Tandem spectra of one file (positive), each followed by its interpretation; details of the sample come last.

Scan(SpectrumId="S1", Pepmass=797.6241, mz_array=[79.0544, 86.0965, 91.0538, 95.0847, 124.9997, 184.0734, 185.0768, 652.5351, 653.5497, 654.5526], intensity_array=[0.04, 0.21, 0.06, 0.05, 0.15, 1.00, 0.05, 0.04, 0.15, 0.06], ion=["C6H7+", "C5H12N+", "C7H7+", "C7H11+", "", "", "", "", "", ""])
Assignment: Best ion formula, uncertain: C45H86N2O7P+. Another ion of the same compound would help confirm this. Observed at 386 s.

Scan(SpectrumId="S2", Pepmass=752.5594, mz_array=[79.0543, 81.0696, 86.0960, 91.0537, 93.0699, 125.0005, 184.0729, 185.0784, 387.2888, 389.3065], intensity_array=[0.08, 0.15, 0.22, 0.09, 0.13, 0.17, 1.00, 0.10, 0.12, 0.13], ion=["C6H7+", "C6H9+", "C5H12N+", "C7H7+", "C7H9+", "", "", "", "C25H39O3+", "C25H41O3+"])
Assignment: Best ion formula, uncertain: C43H79NO7P+. Class: Glycerophospholipids. A better scan would help confirm this. Observed at 390 s.

Scan(SpectrumId="S3", Pepmass=752.5598, mz_array=[79.0541, 81.0698, 86.0960, 91.0529, 93.0696, 125.0000, 184.0737, 279.2669, 387.2887, 389.3057], intensity_array=[0.10, 0.09, 0.29, 0.06, 0.11, 0.24, 1.00, 0.06, 0.07, 0.12], ion=["C6H7+", "C6H9+", "C5H12N+", "C7H7+", "C7H9+", "", "", "C19H35O+", "C25H39O3+", "C25H41O3+"])
Assignment: Composition C43H79NO7P+; not identified further. Class: Glycerophospholipids. A better scan would help confirm this. Observed at 395 s.

Scan(SpectrumId="S4", Pepmass=592.5654, mz_array=[82.0642, 95.0743, 96.0796, 184.0730, 250.2510, 262.2532, 263.2556, 264.2664, 280.2660, 574.5543], intensity_array=[0.12, 0.05, 0.07, 0.06, 0.07, 1.00, 0.19, 0.04, 0.09, 0.06], ion=["C5H8N+", "", "C6H10N+", "", "C17H32N+", "C18H32N+", "", "C18H34N+", "", "C38H72NO2+ (loss of H2O)"])
Assignment: A weak lead: Cer 38:2;O2, C38H73NO3, [M+H]+. Observed at 396 s.

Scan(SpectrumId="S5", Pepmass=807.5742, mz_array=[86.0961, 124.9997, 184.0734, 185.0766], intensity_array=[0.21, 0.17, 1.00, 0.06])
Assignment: A weak lead: PC 38:6, C46H80NO8P, [M+H]+. What was isolated is the M+1 isotope of that ion. Observed at 400 s.

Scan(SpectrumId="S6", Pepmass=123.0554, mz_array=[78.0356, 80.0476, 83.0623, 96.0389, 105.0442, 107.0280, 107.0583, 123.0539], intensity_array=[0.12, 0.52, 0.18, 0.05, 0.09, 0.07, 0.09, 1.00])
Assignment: Composition C6H7N2O+; not identified further. A better scan would help confirm this. Observed at 400 s.

Scan(SpectrumId="S7", Pepmass=123.0548, mz_array=[80.0486, 80.1162, 83.0589, 84.0627, 96.0410, 123.0539], intensity_array=[0.92, 0.03, 0.15, 0.08, 0.16, 1.00], ion=["C5H6N+ (loss of HNCO)", "", "", "", "", "precursor"])
Assignment: [M+H]+ of C6H6N2O, probably Nicotinamide, NC(=O)c1cccnc1. Class: Pyridines and derivatives. Observed at 401 s.
Ranked candidates for C6H6N2O [M+H]+: Nicotinamide, NC(=O)c1cccnc1: 89%; Isonicotinamide, NC(=O)c1ccncc1: 6%; none of these: 5%

Scan(SpectrumId="S8", Pepmass=752.5601, mz_array=[79.0545, 81.0699, 86.0970, 91.0541, 93.0701, 95.0859, 125.0000, 184.0730, 389.3065, 752.5674], intensity_array=[0.18, 0.20, 0.37, 0.14, 0.19, 0.17, 0.22, 1.00, 0.27, 0.12], ion=["C6H7+", "C6H9+", "C5H12N+", "C7H7+", "C7H9+", "C7H11+", "", "", "C25H41O3+", ""])
Assignment: Composition C43H79NO7P+; not identified further. Class: Glycerophospholipids. A better scan would help confirm this. Observed at 403 s.

Scan(SpectrumId="S9", Pepmass=123.0553, mz_array=[80.0492, 81.0530, 96.0438, 97.9476, 106.0301, 107.0665, 123.0561], intensity_array=[0.66, 0.05, 0.32, 0.04, 0.08, 0.13, 1.00], ion=["C5H6N+ (loss of HNCO)", "", "C5H6NO+ (loss of HCN)", "", "", "", "precursor"])
Assignment: [M+H]+ of C6H6N2O, probably Nicotinamide, NC(=O)c1cccnc1. Class: Pyridines and derivatives. Observed at 404 s.
Ranked candidates for C6H6N2O [M+H]+: Nicotinamide, NC(=O)c1cccnc1: 87%; none of these: 13%

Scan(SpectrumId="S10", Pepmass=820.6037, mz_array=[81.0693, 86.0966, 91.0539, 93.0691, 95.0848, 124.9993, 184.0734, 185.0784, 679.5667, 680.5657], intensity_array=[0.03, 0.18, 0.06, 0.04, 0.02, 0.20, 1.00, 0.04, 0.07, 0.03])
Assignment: Fragments with one fitting formula: 91.0539 C7H7+, 86.0966 C5H12N+. Observed at 420 s.

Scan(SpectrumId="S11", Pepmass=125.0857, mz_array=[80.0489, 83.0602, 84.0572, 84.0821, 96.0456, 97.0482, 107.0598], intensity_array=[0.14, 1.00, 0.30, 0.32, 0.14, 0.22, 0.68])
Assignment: Fragments with one fitting formula: 96.0456 C5H6NO+. Observed at 422 s.

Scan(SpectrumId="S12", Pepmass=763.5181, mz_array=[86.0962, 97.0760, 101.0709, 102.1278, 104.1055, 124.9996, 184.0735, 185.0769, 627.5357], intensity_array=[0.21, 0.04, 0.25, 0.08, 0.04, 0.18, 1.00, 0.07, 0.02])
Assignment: Fragments with one fitting formula: 102.1278 C6H16N+, 101.0709 C4H9N2O+, 86.0962 C5H12N+. Observed at 428 s.

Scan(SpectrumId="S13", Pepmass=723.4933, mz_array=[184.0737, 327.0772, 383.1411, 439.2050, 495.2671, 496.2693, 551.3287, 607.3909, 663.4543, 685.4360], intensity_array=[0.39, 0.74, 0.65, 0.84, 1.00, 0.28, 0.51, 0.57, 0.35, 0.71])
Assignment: No annotation. Observed at 428 s.

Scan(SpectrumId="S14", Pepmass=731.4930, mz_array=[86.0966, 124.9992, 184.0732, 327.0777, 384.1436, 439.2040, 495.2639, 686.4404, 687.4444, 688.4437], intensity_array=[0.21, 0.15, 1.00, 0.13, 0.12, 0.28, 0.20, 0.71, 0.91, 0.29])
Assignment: Fragments with one fitting formula: 86.0966 C5H12N+. Observed at 428 s.

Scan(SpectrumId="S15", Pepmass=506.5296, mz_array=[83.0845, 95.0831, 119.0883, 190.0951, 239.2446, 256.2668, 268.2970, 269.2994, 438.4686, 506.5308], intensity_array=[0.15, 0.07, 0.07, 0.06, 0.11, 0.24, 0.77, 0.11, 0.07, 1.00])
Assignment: Best ion formula, uncertain: C34H68NO+. Some main peaks are unassigned, so the spectrum may be mixed. Observed at 428 s.

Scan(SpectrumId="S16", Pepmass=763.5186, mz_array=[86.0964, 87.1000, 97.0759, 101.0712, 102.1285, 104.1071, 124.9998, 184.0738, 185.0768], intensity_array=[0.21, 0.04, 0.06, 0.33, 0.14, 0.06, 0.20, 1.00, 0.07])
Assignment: Fragments with one fitting formula: 104.1071 C5H14NO+, 102.1285 C6H16N+, 101.0712 C4H9N2O+, 97.0759 C5H9N2+, 86.0964 C5H12N+. Observed at 429 s.

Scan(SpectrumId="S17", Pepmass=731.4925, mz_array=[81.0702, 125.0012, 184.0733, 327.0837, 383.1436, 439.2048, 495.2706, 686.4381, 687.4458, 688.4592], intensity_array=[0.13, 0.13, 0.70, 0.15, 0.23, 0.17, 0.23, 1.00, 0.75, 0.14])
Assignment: Neutral losses: C2H7N to 686.4381. Fragments with one fitting formula: 81.0702 C6H9+. Observed at 429 s.

Scan(SpectrumId="S18", Pepmass=778.5743, mz_array=[81.0695, 91.0552, 95.0858, 113.0715, 114.0658, 118.0859, 118.1219, 184.0734, 385.2731, 387.2896], intensity_array=[0.27, 0.36, 0.34, 0.40, 0.26, 0.21, 0.21, 1.00, 0.40, 0.18], ion=["C6H9+", "C7H7+", "C7H11+", "", "", "C5H12NO2+", "C6H16NO+", "", "", "C25H39O3+"])
Assignment: Best ion formula, uncertain: C45H81NO7P+. Class: Glycerophospholipids. Observed at 430 s.

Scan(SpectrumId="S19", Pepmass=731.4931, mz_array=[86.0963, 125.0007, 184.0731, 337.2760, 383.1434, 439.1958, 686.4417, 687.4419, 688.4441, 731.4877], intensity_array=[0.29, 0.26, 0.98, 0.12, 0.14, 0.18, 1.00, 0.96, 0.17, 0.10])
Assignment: Fragments with one fitting formula: 86.0963 C5H12N+. Observed at 431 s.

Scan(SpectrumId="S20", Pepmass=736.5447, mz_array=[75.0994, 86.0971, 125.0001, 184.0729, 185.0796, 327.0767, 383.1375, 439.2010, 495.2627, 496.2766], intensity_array=[0.06, 0.22, 0.21, 1.00, 0.05, 0.04, 0.04, 0.10, 0.09, 0.07], ion=["", "C5H12N+", "", "", "", "", "", "", "", ""])
Assignment: A weak lead: PC 31:0;O, C39H78NO9P, [M+H]+. Observed at 431 s.

Scan(SpectrumId="S21", Pepmass=736.5442, mz_array=[75.0998, 86.0961, 104.1081, 124.9995, 184.0728, 185.0796, 734.5688, 736.5394], intensity_array=[0.04, 0.26, 0.04, 0.21, 1.00, 0.11, 0.05, 0.03], ion=["", "C5H12N+", "C5H14NO+", "", "", "", "", "precursor"])
Assignment: A weak lead: PC 31:0;O, C39H78NO9P, [M+H]+. Observed at 433 s.

Scan(SpectrumId="S22", Pepmass=123.0553, mz_array=[78.0348, 80.0488, 81.0518, 83.0608, 84.0350, 100.9480, 107.0588, 118.9410, 123.0551], intensity_array=[0.20, 0.81, 0.07, 0.11, 0.06, 0.06, 0.05, 0.04, 1.00], ion=["C5H4N+ (loss of CH3NO)", "C5H6N+ (loss of HNCO)", "", "", "", "", "", "", "precursor"])
Assignment: [M+H]+ of C6H6N2O, probably Nicotinamide, NC(=O)c1cccnc1. Class: Pyridines and derivatives. Observed at 435 s.
Ranked candidates for C6H6N2O [M+H]+: Nicotinamide, NC(=O)c1cccnc1: 85%; none of these: 15%

Scan(SpectrumId="S23", Pepmass=634.6152, mz_array=[79.0551, 82.0649, 86.0949, 184.0760, 250.2499, 262.2530, 263.2558, 280.2664, 310.3095, 616.6132], intensity_array=[0.06, 0.13, 0.07, 0.07, 0.08, 1.00, 0.28, 0.06, 0.20, 0.08], ion=["C6H7+", "C5H8N+", "", "", "", "C18H32N+", "", "", "C20H40NO+", ""])
Assignment: A weak lead: Cer 41:2;O2, C41H79NO3, [M+H]+. Observed at 435 s.

Scan(SpectrumId="S24", Pepmass=123.0552, mz_array=[80.0481, 83.0598, 96.0454, 98.9376, 106.0289, 123.0548], intensity_array=[0.74, 0.21, 0.19, 0.07, 0.06, 1.00], ion=["C5H6N+ (loss of HNCO)", "", "C5H6NO+ (loss of HCN)", "", "C6H4NO+ (loss of NH3)", "precursor"])
Assignment: [M+H]+ of C6H6N2O, probably Nicotinamide, NC(=O)c1cccnc1. Class: Pyridines and derivatives. Observed at 436 s.
Ranked candidates for C6H6N2O [M+H]+: Nicotinamide, NC(=O)c1cccnc1: 88%; Isonicotinamide, NC(=O)c1ccncc1: 6%; none of these: 6%

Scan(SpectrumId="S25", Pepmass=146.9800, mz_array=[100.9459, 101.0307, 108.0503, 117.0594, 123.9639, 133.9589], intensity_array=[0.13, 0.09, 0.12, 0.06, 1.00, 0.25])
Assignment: Likely inorganic or metal-containing ion. A better scan would help confirm this. Observed at 436 s.

Scan(SpectrumId="S26", Pepmass=123.0551, mz_array=[78.0343, 80.0488, 83.0602, 84.0439, 96.0467, 98.9516, 106.0312, 107.0589, 108.9350, 123.0560], intensity_array=[0.05, 0.74, 0.15, 0.07, 0.21, 0.06, 0.04, 0.05, 0.06, 1.00], ion=["C5H4N+ (loss of CH3NO)", "C5H6N+ (loss of HNCO)", "", "C4H6NO+ (loss of C2HN)", "", "", "", "", "", "precursor"])
Assignment: [M+H]+ of C6H6N2O, probably Nicotinamide, NC(=O)c1cccnc1. Class: Pyridines and derivatives. Observed at 437 s.
Ranked candidates for C6H6N2O [M+H]+: Nicotinamide, NC(=O)c1cccnc1: 86%; none of these: 14%

Scan(SpectrumId="S27", Pepmass=166.0975, mz_array=[83.0618, 84.0442, 123.0946, 123.9108, 124.0864, 125.0825, 125.1054, 148.0876, 149.0742, 166.0966], intensity_array=[0.14, 0.20, 0.08, 0.08, 1.00, 0.11, 0.19, 0.14, 0.12, 0.38], ion=["", "C4H6NO+ (loss of C4H6N2)", "", "", "C6H10N3+ (loss of C2H2O)", "", "", "C8H10N3+ (loss of H2O)", "", "precursor"])
Assignment: Ion C8H12N3O+, likely [M+H]+ of C8H11N3O; structure open. A better scan would help confirm this. Observed at 450 s.

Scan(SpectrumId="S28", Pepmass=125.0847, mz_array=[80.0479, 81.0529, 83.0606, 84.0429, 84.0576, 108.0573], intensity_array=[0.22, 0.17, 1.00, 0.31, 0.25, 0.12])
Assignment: Neutral losses: NH3 to 108.0573. Observed at 453 s.

Scan(SpectrumId="S29", Pepmass=580.6036, mz_array=[83.0860, 86.0971, 125.0006, 184.0738, 268.2984, 269.3036, 312.3244, 313.3304, 562.5889, 563.5906], intensity_array=[0.12, 0.11, 0.06, 0.23, 1.00, 0.21, 0.20, 0.05, 0.10, 0.06], ion=["C6H11+", "C5H12N+", "", "", "C18H38N+", "", "C20H42NO+", "", "C38H76NO+ (loss of H2O)", ""])
Assignment: Ion C38H78NO2+, likely [M+H]+ of C38H77NO2; structure open. Observed at 454 s.
Ranked candidates for C38H77NO2 [M+H]+: N-[(2S,3R)-3-hydroxyoctadecan-2-yl]icosanamide, CCCCCCCCCCCCCCCCCCCC(=O)NC(C)C(O)CCCCCCCCCCCCCCC: 8%; N-(1-hydroxyoctadecan-2-yl)icosanamide, CCCCCCCCCCCCCCCCCCCC(=O)NC(CO)CCCCCCCCCCCCCCCC: 5%; none of these: 87%

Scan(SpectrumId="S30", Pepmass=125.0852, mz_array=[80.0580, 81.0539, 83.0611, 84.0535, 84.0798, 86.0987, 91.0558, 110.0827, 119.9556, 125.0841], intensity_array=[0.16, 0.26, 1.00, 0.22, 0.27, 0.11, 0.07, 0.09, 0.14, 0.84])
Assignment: Not annotated. Observed at 456 s.

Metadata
Species: Mus musculus
Acquired on: maXis
Material: heart tissue
Health: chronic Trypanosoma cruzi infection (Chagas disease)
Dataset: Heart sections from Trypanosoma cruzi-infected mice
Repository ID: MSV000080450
